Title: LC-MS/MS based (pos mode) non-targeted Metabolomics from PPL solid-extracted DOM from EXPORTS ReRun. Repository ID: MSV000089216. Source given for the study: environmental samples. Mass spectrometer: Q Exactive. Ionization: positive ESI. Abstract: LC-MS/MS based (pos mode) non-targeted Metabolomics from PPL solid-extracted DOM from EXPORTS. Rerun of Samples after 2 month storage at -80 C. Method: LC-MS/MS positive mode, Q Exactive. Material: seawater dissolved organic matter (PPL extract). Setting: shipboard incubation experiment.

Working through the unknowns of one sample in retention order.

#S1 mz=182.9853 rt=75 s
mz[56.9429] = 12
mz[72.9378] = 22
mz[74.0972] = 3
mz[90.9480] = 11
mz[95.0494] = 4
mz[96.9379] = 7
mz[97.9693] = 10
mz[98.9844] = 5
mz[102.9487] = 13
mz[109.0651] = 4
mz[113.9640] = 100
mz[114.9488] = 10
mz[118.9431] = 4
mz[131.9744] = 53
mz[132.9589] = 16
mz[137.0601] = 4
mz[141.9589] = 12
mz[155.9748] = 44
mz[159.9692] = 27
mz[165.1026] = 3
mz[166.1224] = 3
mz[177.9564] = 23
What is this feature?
Likely inorganic or metal-containing ion.

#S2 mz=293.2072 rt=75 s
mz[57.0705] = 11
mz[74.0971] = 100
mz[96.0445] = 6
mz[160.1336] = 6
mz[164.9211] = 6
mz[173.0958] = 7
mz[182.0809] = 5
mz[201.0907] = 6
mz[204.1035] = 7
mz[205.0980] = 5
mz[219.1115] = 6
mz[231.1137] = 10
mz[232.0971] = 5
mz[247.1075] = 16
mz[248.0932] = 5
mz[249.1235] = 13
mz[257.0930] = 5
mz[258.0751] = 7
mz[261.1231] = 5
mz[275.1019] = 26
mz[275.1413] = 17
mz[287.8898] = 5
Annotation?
Tentative composition C13H29N2O5+. Another ion of the same compound would help confirm this.
Peak assignments: 160.1336: C8H18NO2+ (C5H11NO3 lost) | 96.0445: C5H6NO+ (C8H23NO4 lost) | 74.0971: C4H12N+ | 57.0705: C4H9+

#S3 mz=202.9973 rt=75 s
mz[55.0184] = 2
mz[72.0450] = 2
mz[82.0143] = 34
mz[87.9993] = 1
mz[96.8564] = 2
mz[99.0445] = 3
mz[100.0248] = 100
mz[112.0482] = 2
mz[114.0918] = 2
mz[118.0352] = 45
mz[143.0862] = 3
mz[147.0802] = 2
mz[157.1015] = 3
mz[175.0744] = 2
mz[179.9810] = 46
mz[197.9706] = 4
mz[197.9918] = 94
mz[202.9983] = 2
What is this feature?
Reads as magnesium adduct ion (MgC4H7N2O4S+).

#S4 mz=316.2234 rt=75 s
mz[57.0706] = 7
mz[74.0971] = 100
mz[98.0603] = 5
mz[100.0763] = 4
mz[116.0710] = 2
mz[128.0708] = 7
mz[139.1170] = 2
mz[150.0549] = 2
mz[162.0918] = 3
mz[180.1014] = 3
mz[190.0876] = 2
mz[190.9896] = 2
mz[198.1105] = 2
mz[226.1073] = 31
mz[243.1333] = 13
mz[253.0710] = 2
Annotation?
Ion C15H30N3O4+, likely [M+H]+ of C15H29N3O4; structure open. This scan alone may not settle the call.
Peak assignments: 128.0708: C6H10NO2+ (C9H20N2O2 lost) | 100.0763: C5H10NO+ | 98.0603: C5H8NO+ | 74.0971: C4H12N+ | 57.0706: C4H9+

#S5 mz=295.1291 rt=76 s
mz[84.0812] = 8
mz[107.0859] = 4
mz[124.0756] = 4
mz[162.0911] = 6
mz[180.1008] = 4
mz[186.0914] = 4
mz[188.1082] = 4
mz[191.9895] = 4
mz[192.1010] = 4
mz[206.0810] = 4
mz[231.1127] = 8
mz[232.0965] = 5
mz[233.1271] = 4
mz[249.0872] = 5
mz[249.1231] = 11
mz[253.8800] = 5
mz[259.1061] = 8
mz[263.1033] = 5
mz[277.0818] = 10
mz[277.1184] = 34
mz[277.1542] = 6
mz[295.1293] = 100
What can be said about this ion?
Ion C14H19N2O5+, likely [M+H]+ of C14H18N2O5; structure open.
Peak assignments: 295.1293: C14H19N2O5+ (precursor) | 277.1184: C14H17N2O4+ (H2O lost) | 263.1033: C13H15N2O4+ (CH4O lost) | 249.0872: C12H13N2O4+ (C2H6O lost) | 231.1127: C13H15N2O2+ (CH2O2 + H2O lost) | 206.0810: C11H12NO3+ (C3H7NO2 lost) | 188.1082: C12H14NO+ (C2H5NO4 lost) | 186.0914: C12H12NO+ (C2H7NO4 lost) | 162.0911: C10H12NO+ (C4H7NO4 lost) | 124.0756: C7H10NO+ (C7H9NO4 lost) | 107.0859: C8H11+ (C6H8N2O5 lost) | 84.0812: C5H10N+

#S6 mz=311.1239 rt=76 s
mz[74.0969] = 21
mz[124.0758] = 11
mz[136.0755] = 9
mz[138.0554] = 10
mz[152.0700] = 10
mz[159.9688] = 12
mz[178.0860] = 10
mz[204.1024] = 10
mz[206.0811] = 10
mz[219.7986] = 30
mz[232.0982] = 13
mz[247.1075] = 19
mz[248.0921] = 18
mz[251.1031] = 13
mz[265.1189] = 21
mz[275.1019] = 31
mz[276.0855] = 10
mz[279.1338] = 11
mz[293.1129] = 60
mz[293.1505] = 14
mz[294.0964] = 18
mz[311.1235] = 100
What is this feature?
Ion formula C14H19N2O6+; adduct and structure open.
Peak assignments: 311.1235: C14H19N2O6+ (precursor) | 265.1189: C13H17N2O4+ (CH2O2 lost) | 251.1031: C12H15N2O4+ (C2H4O2 lost) | 248.0921: C13H14NO4+ (CH5NO2 lost) | 247.1075: C13H15N2O3+ (CH2O2 + H2O lost) | 232.0982: C13H14NO3+ (CH5NO3 lost) | 206.0811: C11H12NO3+ (C3H7NO3 lost) | 204.1024: C12H14NO2+ (C2H5NO4 lost) | 178.0860: C10H12NO2+ (C4H7NO4 lost) | 138.0554: C7H8NO2+ (C7H11NO4 lost) | 136.0755: C8H10NO+ (C6H9NO5 lost) | 124.0758: C7H10NO+ (C7H9NO5 lost) | 74.0969: C4H12N+

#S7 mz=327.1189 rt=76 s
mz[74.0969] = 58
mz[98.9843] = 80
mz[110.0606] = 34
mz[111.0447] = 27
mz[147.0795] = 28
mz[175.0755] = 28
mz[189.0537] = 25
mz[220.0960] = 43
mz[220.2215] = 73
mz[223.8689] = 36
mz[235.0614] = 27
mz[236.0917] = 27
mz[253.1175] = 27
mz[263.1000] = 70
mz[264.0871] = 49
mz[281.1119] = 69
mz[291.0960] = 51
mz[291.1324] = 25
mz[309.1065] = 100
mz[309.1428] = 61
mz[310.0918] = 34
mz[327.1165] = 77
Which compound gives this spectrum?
Tentative composition C14H19N2O7+. This scan alone may not settle the call.

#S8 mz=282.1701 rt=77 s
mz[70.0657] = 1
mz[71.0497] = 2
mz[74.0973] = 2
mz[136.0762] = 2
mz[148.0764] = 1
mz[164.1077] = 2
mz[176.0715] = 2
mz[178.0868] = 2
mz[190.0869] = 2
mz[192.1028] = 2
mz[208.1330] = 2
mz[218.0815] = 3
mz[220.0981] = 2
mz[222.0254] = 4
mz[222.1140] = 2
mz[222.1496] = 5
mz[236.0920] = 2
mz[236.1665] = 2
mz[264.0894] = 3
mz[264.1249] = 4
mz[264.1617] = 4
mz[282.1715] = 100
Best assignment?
Ion formula C15H24NO4+; adduct and structure open.
